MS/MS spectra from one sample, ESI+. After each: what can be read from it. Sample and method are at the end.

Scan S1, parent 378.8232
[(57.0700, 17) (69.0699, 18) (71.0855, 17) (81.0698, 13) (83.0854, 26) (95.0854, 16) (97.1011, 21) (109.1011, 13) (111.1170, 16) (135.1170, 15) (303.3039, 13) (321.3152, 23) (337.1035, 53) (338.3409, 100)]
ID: Small ions: 135.1170 C10H15+, 111.1170 C8H15+, 97.1011 C7H13+, 95.0854 C7H11+, 83.0854 C6H11+, 71.0855 C5H11+, 69.0699 C5H9+, 57.0700 C4H9+. tR 9.2 min.

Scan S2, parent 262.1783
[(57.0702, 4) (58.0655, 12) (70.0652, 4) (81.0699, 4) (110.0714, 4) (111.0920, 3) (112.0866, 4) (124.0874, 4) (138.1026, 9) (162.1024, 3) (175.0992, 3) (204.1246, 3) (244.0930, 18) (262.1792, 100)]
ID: Small ions: 112.0866 C5H10N3+, 111.0920 C6H11N2+, 81.0699 C6H9+, 70.0652 C4H8N+, 58.0655 C3H8N+, 57.0702 C4H9+. Possible markers: 70.0652 (proline immonium). tR 9.7 min.

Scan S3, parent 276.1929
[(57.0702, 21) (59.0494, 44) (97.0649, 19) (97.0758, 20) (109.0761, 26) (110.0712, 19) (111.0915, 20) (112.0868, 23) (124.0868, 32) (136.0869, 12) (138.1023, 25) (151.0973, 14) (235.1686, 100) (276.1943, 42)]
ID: Small ions: 151.0973 C7H11N4+, 112.0868 C5H10N3+, 111.0915 C6H11N2+, 97.0758 C5H9N2+, 97.0649 C6H9O+, 59.0494 C3H7O+, 57.0702 C4H9+. tR 10.4 min.

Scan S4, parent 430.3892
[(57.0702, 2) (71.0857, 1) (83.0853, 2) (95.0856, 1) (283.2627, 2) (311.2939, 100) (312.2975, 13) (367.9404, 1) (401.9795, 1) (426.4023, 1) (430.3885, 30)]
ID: [M]+ of C25H52NO4; a weak lead is bis(2-hydroxyethyl)-methyl-(2-octadecanoyloxyethyl)azanium, CCCCCCCCCCCCCCCCCC(=O)OCC[N+](C)(CCO)CCO or something close to it. Confidence 0.62. tR 7.4 min.
Chance of each structure: bis(2-hydroxyethyl)-methyl-(2-octadecanoyloxyethyl)azanium, CCCCCCCCCCCCCCCCCC(=O)OCC[N+](C)(CCO)CCO as [M]+ 62% | 2-(2-prop-2-enoxyethoxy)ethyl octadecanoate, C=CCOCCOCCOC(=O)CCCCCCCCCCCCCCCCC as [M+NH4]+ 4% | 2-[2-[2-(methylamino)ethoxy]ethoxy]ethyl octadecanoate, CCCCCCCCCCCCCCCCCC(=O)OCCOCCOCCNC as [M+H]+ 3% | not listed 31%

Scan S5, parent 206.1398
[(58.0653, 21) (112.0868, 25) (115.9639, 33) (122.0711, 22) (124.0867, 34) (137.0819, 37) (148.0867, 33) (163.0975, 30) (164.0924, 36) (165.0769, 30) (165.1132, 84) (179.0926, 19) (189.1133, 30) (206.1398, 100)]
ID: Mass differences fit NH3 to 189.1133, C3H6 to 164.0924. Fragment formulas: 165.1132 C8H13N4+, 164.0924 C7H10N5+, 163.0975 C8H11N4+, 148.0867 C8H10N3+, 137.0819 C6H9N4+, 124.0867 C6H10N3+. Tentative composition C10H16N5+. Confidence 0.68. tR 12.0 min.

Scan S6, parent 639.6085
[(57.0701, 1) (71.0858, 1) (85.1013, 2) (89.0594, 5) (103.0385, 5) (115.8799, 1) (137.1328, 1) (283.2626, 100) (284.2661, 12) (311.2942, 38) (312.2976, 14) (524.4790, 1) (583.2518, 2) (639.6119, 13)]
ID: Formula candidates: C44H79O2+ (58% of fragment height). tR 8.3 min.

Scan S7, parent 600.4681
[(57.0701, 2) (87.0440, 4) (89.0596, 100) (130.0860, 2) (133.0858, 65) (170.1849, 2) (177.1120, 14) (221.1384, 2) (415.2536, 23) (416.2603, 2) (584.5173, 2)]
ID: [M+NH4]+ of C30H62O10; probably Polidocanol, CCCCCCCCCCCCOCCOCCOCCOCCOCCOCCOCCOCCOCCO or a near isomer. Confidence 0.86. tR 7.2 min.
Chance of each structure for C30H62O10 [M+NH4]+: Polidocanol, CCCCCCCCCCCCOCCOCCOCCOCCOCCOCCOCCOCCOCCO 86% | not listed 14%

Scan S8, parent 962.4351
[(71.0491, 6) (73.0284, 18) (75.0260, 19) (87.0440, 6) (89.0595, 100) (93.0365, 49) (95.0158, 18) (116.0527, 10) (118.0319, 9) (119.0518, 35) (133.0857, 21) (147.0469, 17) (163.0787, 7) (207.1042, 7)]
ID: Small ions: 133.0857 C6H13O3+, 89.0595 C4H9O2+, 87.0440 C4H7O2+, 73.0284 C3H5O2+, 71.0491 C4H7O+. Possible markers: 133.0857 (polyethylene glycol unit), 89.0595 (polyethylene glycol unit). tR 10.9 min.

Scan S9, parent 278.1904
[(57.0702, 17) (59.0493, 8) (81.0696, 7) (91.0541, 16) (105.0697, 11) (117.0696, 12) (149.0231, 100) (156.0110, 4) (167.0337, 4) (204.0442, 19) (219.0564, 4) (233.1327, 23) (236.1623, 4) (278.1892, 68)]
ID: Mass differences fit C2H7N to 233.1327. The ion is C20H24N+. tR 8.9 min.

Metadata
Instrument: Q Exactive
Study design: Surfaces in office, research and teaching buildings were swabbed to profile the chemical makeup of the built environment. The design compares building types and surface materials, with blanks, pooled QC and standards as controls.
Run type: blank
Method: C18 positive ESI Q Exactive Plus
Project: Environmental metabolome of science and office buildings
Tags: built environment
Repository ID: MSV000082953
